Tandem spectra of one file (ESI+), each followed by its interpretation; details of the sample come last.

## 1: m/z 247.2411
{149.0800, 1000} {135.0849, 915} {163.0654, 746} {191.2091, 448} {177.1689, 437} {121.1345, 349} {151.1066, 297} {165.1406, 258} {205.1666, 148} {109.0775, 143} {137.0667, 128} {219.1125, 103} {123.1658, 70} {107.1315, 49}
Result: Composition C18H31+; not identified further. This scan alone may not settle the call. Some main peaks are unassigned, so the spectrum may be mixed. Observed at 2200 s.

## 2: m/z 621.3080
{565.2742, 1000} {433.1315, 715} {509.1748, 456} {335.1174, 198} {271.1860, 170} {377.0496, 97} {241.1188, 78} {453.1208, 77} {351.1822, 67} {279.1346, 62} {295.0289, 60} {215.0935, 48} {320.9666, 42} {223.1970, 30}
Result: Composition C33H51O7P2+; not identified further. This scan alone may not settle the call. Observed at 2210 s.

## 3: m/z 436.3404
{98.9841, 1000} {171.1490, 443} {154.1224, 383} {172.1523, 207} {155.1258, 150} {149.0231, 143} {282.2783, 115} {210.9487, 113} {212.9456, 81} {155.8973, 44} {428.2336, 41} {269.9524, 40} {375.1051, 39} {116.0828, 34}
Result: Ion formula probably C26H46NO4+. This scan alone may not settle the call. Some main peaks are unassigned, so the spectrum may be mixed. Observed at 2212 s.

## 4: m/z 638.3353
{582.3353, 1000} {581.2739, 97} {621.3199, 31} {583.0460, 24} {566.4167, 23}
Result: Ion formula probably C33H54NO7P2+. Another ion of the same compound would help confirm this. Some main peaks are unassigned, so the spectrum may be mixed. Observed at 2219 s.

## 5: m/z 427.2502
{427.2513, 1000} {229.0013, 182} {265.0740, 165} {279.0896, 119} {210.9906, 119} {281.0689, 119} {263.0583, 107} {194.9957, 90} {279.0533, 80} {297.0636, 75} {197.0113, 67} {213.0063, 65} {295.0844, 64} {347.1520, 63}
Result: No confident formula. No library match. Observed at 2220 s.

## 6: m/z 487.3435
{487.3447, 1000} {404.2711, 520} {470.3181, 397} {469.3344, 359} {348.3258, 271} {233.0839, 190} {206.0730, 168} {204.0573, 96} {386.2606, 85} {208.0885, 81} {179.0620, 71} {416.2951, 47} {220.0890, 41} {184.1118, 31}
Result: Mass differences fit NH3 to 470.3181, H2O to 469.3344. Formula candidates: C30H48ClN2O+ (score 0.51, explains 100%). If right, neutral C30H47ClN2O, [M+H]+. Assuming C30H48ClN2O+: fragment formulas: 470.3181 C30H45ClNO+, 469.3344 C30H46ClN2+, 404.2711 C25H39ClNO+, 386.2606 C25H37ClN+, 348.3258 C23H42NO+, 233.0839 C13H14ClN2+, 220.0890 C13H15ClN+, 208.0885 C12H15ClN+, 206.0730 C12H13ClN+, 204.0573 C12H11ClN+, 184.1118 C13H14N+, 179.0620 C11H12Cl+. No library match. Observed at 2234 s.

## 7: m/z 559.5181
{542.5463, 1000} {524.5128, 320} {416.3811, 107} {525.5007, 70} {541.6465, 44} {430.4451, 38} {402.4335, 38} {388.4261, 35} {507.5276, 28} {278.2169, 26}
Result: Ion formula probably C36H67N2O2+. This scan alone may not settle the call. Some main peaks are unassigned, so the spectrum may be mixed. Observed at 2254 s.

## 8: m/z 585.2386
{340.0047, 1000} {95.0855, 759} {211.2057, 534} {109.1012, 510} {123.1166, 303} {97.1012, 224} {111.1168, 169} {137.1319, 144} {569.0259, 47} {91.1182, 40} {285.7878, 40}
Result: Low-mass fragments fit 137.1319 C10H17+, 123.1166 C9H15+, 111.1168 C8H15+, 109.1012 C8H13+, 97.1012 C7H13+, 95.0855 C7H11+. No confident formula. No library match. Observed at 2255 s.

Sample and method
Species: Mus musculus
Mass spectrometer: LTQ Orbitrap Velos
Sample metadata: treatment: West Nile virus E218A mutant; method: LC-MS/MS lipidomics, positive mode, C18 150 mm; strain: C57BL/6J; extract: MPLEx chloroform/methanol, lipid phase; time: 6 days; material: brain cortex
Title: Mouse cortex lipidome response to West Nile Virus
